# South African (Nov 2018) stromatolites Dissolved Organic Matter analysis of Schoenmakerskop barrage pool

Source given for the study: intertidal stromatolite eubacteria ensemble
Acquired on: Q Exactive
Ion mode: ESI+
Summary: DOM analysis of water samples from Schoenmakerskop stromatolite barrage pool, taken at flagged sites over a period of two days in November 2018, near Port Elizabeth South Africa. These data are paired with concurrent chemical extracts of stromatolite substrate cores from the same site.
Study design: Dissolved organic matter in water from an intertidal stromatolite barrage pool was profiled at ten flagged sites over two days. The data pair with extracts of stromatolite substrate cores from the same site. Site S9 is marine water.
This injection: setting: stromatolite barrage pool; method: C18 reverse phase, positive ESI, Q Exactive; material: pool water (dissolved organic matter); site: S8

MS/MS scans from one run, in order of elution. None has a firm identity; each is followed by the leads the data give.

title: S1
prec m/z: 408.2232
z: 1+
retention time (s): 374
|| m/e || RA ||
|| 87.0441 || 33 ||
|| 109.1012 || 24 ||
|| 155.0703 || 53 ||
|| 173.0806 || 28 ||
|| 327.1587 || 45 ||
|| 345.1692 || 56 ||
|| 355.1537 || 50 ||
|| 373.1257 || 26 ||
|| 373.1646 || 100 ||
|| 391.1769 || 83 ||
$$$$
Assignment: Ion formula C18H34NO9+; adduct and structure open. A better scan would help confirm this. Some main peaks are unassigned, so the spectrum may be mixed.

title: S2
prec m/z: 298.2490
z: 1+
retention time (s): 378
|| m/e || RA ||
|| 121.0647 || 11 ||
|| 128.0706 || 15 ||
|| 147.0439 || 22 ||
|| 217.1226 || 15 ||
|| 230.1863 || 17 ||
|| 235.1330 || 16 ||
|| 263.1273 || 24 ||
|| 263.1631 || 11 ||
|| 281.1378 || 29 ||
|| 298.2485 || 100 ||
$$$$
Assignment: Mass differences fit C5H8 to 230.1863. By mass alone: 128.0706 C6H10NO2+.

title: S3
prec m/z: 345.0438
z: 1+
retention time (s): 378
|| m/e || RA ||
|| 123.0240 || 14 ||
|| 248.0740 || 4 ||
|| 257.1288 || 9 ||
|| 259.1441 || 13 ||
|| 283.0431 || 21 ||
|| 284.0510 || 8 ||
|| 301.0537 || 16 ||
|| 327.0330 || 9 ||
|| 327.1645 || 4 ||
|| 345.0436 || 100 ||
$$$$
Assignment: Tentative composition C17H11ClFN2O3+. A better scan would help confirm this. Estimated probability 0.72.
Fragment ions: 123.0240 = C7H4FO+; 248.0740 = C16H9FN2+•; 283.0431 = C16H9ClFN2+; 284.0510 = C16H10ClFN2+•; 301.0537 = C16H11ClFN2O+; 327.0330 = C17H9ClFN2O2+; 345.0436 = C17H11ClFN2O3+ precursor

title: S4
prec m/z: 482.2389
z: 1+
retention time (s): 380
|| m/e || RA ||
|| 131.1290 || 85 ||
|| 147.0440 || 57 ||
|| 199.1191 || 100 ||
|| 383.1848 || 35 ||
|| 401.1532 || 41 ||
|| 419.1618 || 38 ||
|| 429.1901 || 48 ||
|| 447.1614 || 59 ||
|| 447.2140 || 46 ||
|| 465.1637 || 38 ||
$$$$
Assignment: By mass alone: 131.1290 C5H15N4+.

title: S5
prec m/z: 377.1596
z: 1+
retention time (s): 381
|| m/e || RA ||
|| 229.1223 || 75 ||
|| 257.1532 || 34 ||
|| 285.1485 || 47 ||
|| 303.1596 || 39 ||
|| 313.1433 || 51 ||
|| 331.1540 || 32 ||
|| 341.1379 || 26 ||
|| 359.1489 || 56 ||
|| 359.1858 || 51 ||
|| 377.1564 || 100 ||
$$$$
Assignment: Likely formula C20H24O7 ([M+H]+, ion C20H25O7+). Estimated probability 0.73.
Fragment ions: 229.1223 = C15H17O2+; 257.1532 = C17H21O2+; 285.1485 = C18H21O3+; 303.1596 = C18H23O4+; 313.1433 = C19H21O4+; 331.1540 = C19H23O5+; 341.1379 = C20H21O5+; 359.1489 = C20H23O6+; 377.1564 = C20H25O7+ precursor

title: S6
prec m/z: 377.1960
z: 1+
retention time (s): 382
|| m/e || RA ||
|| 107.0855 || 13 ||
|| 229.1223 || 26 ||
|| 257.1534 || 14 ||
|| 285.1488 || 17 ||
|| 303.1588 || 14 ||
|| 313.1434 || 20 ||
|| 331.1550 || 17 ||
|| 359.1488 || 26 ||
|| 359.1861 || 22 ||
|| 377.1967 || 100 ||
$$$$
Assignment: Likely formula C21H28O6 ([M+H]+, ion C21H29O6+). Estimated probability 0.78.
Fragment ions: 107.0855 = C8H11+; 229.1223 = C15H17O2+; 257.1534 = C17H21O2+; 285.1488 = C18H21O3+; 303.1588 = C18H23O4+; 313.1434 = C19H21O4+; 331.1550 = C19H23O5+; 359.1861 = C21H27O5+; 377.1967 = C21H29O6+ precursor

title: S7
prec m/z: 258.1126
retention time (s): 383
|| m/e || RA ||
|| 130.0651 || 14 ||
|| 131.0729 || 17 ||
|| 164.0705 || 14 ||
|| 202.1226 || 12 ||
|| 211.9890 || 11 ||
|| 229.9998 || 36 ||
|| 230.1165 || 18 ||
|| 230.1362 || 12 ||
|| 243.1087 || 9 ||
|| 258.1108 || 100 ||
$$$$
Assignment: Mass differences fit CO to 230.1165. By mass alone: 130.0651 C9H8N+. Possible markers: 130.0651 (indole methylene).

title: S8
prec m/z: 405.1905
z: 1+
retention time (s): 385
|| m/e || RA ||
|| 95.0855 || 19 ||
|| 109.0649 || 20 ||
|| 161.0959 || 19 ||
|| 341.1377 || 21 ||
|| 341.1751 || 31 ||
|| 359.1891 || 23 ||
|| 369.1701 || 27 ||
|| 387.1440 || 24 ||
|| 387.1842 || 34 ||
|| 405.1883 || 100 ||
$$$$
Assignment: Likely formula C22H28O7 ([M+H]+, ion C22H29O7+). Estimated probability 0.87.
Fragment ions: 95.0855 = C7H11+; 109.0649 = C7H9O+; 161.0959 = C11H13O+; 341.1377 = C20H21O5+; 341.1751 = C21H25O4+; 369.1701 = C22H25O5+; 405.1883 = C22H29O7+ precursor

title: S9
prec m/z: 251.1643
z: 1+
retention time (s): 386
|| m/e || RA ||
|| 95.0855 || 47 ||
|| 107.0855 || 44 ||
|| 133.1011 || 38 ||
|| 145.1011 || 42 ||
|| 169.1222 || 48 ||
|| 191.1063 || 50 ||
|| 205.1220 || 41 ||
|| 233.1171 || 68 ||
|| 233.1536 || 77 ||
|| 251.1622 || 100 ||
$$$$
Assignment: Mass differences fit H2O to 233.1536, C2H6O to 205.1220. By mass alone: 169.1222 C10H17O2+, 145.1011 C11H13+, 107.0855 C8H11+, 95.0855 C7H11+.

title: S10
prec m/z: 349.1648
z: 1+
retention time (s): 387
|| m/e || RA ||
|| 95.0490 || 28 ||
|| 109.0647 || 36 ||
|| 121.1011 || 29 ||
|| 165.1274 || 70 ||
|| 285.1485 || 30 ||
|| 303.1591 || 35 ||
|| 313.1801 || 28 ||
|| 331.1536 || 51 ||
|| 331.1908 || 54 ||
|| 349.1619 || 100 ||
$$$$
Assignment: Mass differences fit H2O to 331.1536, CH2O2 to 303.1591, CH2O2 + H2O to 285.1485. By mass alone: 165.1274 C11H17O+, 109.0647 C7H9O+, 95.0490 C6H7O+.

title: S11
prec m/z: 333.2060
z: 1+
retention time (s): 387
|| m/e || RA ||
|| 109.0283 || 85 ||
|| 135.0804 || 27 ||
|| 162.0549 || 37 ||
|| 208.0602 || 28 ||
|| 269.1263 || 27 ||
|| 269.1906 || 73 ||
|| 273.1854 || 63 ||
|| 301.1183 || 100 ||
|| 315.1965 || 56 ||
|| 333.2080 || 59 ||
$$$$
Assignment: Mass differences fit C2H4O2 to 273.1854, CH2O2 + H2O to 269.1906. By mass alone: 109.0283 C6H5O2+.

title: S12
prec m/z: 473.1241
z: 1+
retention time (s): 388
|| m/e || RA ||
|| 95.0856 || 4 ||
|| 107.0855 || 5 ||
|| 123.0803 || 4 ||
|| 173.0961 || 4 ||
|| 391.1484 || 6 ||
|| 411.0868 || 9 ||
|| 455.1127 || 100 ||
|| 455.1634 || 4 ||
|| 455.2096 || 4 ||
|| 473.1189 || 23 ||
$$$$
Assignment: Mass differences fit H2O to 455.1127. Ranked ion formulas (unconfirmed): C27H21O8+ (score 0.72, explains 79%); C19H25N2O10S+ (score 0.11, explains 87%). Assuming C27H21O8+: main product ions: 455.1127 C27H19O7+, 411.0868 C25H15O6+, 107.0855 C8H11+.

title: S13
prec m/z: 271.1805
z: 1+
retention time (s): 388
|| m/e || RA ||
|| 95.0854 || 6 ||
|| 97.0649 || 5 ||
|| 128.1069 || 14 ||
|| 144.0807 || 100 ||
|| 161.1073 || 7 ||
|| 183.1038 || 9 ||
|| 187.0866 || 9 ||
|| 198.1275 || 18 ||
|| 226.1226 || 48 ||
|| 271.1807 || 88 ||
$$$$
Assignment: Likely formula C17H22N2O ([M+H]+, ion C17H23N2O+). Likely class: Indoles and derivatives. Estimated probability 0.83.
Chance of each structure for C17H22N2O [M+H]+: N-[2-(1H-indol-3-yl)ethyl]cyclohexanecarboxamide, O=C(NCCc1c[nH]c2ccccc12)C1CCCCC1 19%; not listed 81%
Fragment ions: 95.0854 = C7H11+; 97.0649 = C6H9O+; 128.1069 = C7H14NO+; 144.0807 = C10H10N+; 161.1073 = C10H13N2+; 187.0866 = C11H11N2O+; 198.1275 = C14H16N+; 226.1226 = C15H16NO+; 271.1807 = C17H23N2O+ precursor

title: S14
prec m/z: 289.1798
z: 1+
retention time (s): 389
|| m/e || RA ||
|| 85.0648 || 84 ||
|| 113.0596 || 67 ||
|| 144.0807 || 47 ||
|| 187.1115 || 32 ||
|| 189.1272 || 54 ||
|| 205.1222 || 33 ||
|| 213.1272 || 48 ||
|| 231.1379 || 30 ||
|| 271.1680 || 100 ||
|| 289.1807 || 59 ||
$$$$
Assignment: Ion formula C18H25O3+; adduct and structure open. Estimated probability 0.99.
Fragment ions: 85.0648 = C5H9O+; 113.0596 = C6H9O2+; 187.1115 = C13H15O+; 189.1272 = C13H17O+; 205.1222 = C13H17O2+; 213.1272 = C15H17O+; 231.1379 = C15H19O2+; 289.1807 = C18H25O3+ precursor

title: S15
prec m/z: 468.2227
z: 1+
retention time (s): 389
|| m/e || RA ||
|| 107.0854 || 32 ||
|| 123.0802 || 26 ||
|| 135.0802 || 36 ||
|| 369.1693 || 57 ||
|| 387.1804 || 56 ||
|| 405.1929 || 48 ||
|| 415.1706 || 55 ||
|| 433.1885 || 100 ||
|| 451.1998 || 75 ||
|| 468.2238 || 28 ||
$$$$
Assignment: Ion formula C23H34NO9+; adduct and structure open. A better scan would help confirm this. Estimated probability 0.96.
Fragment ions: 107.0854 = C8H11+; 369.1693 = C22H25O5+; 387.1804 = C22H27O6+; 468.2238 = C23H34NO9+ precursor

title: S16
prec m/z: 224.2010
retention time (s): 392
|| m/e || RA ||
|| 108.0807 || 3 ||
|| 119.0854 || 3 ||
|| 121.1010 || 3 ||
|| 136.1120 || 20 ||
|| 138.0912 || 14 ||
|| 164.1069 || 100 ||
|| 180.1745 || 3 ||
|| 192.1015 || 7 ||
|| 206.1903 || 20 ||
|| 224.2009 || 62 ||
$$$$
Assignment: Tentative composition C14H26NO+.

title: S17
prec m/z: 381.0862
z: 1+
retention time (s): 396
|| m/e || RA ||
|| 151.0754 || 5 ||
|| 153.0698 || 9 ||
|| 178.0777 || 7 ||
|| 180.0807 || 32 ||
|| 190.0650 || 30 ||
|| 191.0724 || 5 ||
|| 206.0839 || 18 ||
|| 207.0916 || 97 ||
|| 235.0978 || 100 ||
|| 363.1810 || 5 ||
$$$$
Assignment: [M+H]+ of C18H13ClN6O2; a weak lead is O=C(O)c1c(Cl)ncn1Cc1ccc(-c2ccccc2-c2nn[nH]n2)cc1 or something close to it. Estimated probability 0.51.
Chance of each structure for C18H13ClN6O2 [M+H]+: O=C(O)c1c(Cl)ncn1Cc1ccc(-c2ccccc2-c2nn[nH]n2)cc1 18%; O=c1[nH]c(=O)n(Cc2ccc(-c3ccccc3-c3nn[nH]n3)cc2)cc1Cl (in silico) 3%; not listed 79%
Fragment ions: 153.0698 = C12H9+; 180.0807 = C13H10N+; 190.0650 = C14H8N+; 206.0839 = C14H10N2+•; 207.0916 = C14H11N2+; 235.0978 = C14H11N4+

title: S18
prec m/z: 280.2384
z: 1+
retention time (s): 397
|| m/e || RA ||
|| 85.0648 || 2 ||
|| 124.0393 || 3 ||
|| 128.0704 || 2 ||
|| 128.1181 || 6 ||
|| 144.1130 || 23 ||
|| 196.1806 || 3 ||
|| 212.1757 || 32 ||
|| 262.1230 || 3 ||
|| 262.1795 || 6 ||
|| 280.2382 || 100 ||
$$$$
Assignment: Mass differences fit C5H8 to 212.1757. By mass alone: 144.1130 C6H14N3O+, 128.1181 C6H14N3+, 85.0648 C5H9O+. Ranked ion formulas (unconfirmed): C16H30N3O+ (score 0.28, explains 47%).

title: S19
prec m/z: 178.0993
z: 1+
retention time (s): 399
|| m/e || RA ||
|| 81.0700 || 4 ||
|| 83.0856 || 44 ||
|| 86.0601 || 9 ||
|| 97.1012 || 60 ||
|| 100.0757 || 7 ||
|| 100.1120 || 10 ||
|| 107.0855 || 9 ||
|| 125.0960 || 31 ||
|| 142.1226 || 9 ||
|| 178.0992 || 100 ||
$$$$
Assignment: [M+H]+ of C8H16ClNO; best candidate, uncertain: 8-chlorooctanamide, NC(=O)CCCCCCCCl. Estimated probability 0.64.
Chance of each structure for C8H16ClNO [M+H]+: 8-chlorooctanamide, NC(=O)CCCCCCCCl 64%; not listed 36%
Fragment ions: 81.0700 = C6H9+; 83.0856 = C6H11+; 86.0601 = C4H8NO+; 97.1012 = C7H13+; 100.0757 = C5H10NO+; 100.1120 = C6H14N+; 142.1226 = C8H16NO+; 178.0992 = C8H17ClNO+ precursor

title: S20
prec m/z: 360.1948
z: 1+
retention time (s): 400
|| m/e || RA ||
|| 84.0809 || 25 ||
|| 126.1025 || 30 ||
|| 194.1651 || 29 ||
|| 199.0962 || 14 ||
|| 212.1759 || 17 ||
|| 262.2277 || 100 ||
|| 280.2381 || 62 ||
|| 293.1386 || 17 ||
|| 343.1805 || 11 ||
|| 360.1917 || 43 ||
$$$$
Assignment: Mass differences fit SO3 to 280.2381. By mass alone: 126.1025 C6H12N3+, 84.0809 C5H10N+. Possible markers: 84.0809 (lysine or pipecolate immonium). Ranked ion formulas (unconfirmed): C16H30N3O4S+ (score 0.20, explains 87%).

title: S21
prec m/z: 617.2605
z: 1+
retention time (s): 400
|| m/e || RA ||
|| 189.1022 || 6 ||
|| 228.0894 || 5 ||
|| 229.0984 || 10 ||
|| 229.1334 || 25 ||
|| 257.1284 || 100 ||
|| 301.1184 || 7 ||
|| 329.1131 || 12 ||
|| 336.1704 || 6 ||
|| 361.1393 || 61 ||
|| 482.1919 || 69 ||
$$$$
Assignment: Likely formula C33H36N4O8 ([M+H]+, ion C33H37N4O8+). Likely class: Tetrapyrroles and derivatives. Estimated probability 0.82.
Fragment ions: 189.1022 = C11H13N2O+; 229.1334 = C14H17N2O+; 257.1284 = C15H17N2O2+; 301.1184 = C16H17N2O4+; 329.1131 = C17H17N2O5+; 336.1704 = C20H22N3O2+; 361.1393 = C18H21N2O6+; 482.1919 = C25H28N3O7+

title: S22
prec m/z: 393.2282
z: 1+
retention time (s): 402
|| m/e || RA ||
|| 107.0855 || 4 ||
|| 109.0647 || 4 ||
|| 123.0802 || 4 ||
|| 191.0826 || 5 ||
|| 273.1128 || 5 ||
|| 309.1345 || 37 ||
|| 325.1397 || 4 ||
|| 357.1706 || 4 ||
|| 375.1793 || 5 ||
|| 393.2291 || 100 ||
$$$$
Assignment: By mass alone: 109.0647 C7H9O+, 107.0855 C8H11+.

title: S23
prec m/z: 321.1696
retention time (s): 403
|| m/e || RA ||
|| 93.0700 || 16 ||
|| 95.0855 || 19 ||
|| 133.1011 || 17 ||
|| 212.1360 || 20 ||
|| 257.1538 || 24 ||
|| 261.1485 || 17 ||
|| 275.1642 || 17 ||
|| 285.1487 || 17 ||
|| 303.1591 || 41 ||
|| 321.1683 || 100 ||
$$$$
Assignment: Likely formula C18H24O5 ([M+H]+, ion C18H25O5+). Estimated probability 0.72.
Fragment ions: 93.0700 = C7H9+; 95.0855 = C7H11+; 257.1538 = C17H21O2+; 261.1485 = C16H21O3+; 275.1642 = C17H23O3+; 285.1487 = C18H21O3+; 303.1591 = C18H23O4+; 321.1683 = C18H25O5+ precursor

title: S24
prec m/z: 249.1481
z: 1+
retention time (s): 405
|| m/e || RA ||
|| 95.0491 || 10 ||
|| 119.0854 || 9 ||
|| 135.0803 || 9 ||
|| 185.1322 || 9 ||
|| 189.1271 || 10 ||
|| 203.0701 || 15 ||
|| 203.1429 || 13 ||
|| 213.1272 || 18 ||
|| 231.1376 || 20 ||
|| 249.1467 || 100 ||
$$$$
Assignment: Mass differences fit H2O to 231.1376, 2 H2O to 213.1272, CH2O2 to 203.1429, C2H4O2 to 189.1271. By mass alone: 119.0854 C9H11+, 95.0491 C6H7O+.

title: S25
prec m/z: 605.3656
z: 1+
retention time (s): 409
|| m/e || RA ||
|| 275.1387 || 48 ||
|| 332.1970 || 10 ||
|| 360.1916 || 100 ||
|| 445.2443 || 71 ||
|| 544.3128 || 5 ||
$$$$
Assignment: Tentative composition C30H49N6O7+. Estimated probability 0.58.
Fragment ions: 275.1387 = C15H19N2O3+; 332.1970 = C18H26N3O3+; 360.1916 = C19H26N3O4+; 445.2443 = C23H33N4O5+; 544.3128 = C28H42N5O6+

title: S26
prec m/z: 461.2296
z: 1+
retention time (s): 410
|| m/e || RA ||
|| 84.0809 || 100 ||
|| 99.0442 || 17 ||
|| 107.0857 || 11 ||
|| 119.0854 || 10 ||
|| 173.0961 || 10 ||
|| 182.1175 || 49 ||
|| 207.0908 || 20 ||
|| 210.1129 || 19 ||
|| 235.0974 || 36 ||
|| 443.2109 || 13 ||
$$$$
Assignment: [M+H]+ of C25H28N6O3; a weak lead is O=CCCCC(=O)NC1(C(=O)NCc2ccc(-c3ccccc3-c3nn[nH]n3)cc2)CCCC1 or something close to it. Estimated probability 0.51.
Fragment ions: 84.0809 = C5H10N+; 99.0442 = C5H7O2+; 107.0857 = C8H11+; 119.0854 = C9H11+; 173.0961 = C12H13O+; 182.1175 = C10H16NO2+; 207.0908 = C14H11N2+; 210.1129 = C11H16NO3+; 235.0974 = C14H11N4+

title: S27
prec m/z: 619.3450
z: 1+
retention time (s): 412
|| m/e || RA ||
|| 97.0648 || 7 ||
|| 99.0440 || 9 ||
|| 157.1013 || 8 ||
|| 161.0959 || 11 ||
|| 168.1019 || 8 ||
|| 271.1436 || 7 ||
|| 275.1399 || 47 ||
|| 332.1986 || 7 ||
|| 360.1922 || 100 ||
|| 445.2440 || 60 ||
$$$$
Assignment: Tentative composition C30H47N6O8+. Estimated probability 0.61.
Fragment ions: 97.0648 = C6H9O+; 99.0440 = C5H7O2+; 157.1013 = C12H13+; 161.0959 = C11H13O+; 168.1019 = C9H14NO2+; 271.1436 = C16H19N2O2+; 275.1399 = C15H19N2O3+; 360.1922 = C19H26N3O4+; 445.2440 = C23H33N4O5+

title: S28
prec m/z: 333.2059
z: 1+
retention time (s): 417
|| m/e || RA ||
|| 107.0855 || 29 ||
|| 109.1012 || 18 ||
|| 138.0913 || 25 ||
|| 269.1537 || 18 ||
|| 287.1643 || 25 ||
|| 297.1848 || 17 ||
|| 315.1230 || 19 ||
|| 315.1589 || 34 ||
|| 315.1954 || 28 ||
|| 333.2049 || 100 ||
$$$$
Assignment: Ion formula C20H29O4+; adduct and structure open. Estimated probability 1.00.
Fragment ions: 107.0855 = C8H11+; 109.1012 = C8H13+; 269.1537 = C18H21O2+; 287.1643 = C18H23O3+; 297.1848 = C20H25O2+; 315.1954 = C20H27O3+; 333.2049 = C20H29O4+ precursor

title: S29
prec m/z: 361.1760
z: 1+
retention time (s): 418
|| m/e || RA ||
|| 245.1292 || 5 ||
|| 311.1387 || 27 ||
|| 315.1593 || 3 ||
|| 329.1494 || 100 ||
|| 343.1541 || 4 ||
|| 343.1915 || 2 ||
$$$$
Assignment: Likely formula C19H24N2O5 ([M+H]+, ion C19H25N2O5+). Estimated probability 0.74.
Fragment ions: 245.1292 = C14H17N2O2+; 311.1387 = C18H19N2O3+; 329.1494 = C18H21N2O4+

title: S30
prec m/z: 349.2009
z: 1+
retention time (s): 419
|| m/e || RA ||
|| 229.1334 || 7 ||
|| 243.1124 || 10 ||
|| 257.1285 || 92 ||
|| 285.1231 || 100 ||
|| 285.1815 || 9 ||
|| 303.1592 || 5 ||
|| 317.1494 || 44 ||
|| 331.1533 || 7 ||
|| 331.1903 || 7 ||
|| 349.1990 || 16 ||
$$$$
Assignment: Ion formula C20H29O5+; adduct and structure open. A better scan would help confirm this. Some main peaks are unassigned, so the spectrum may be mixed.
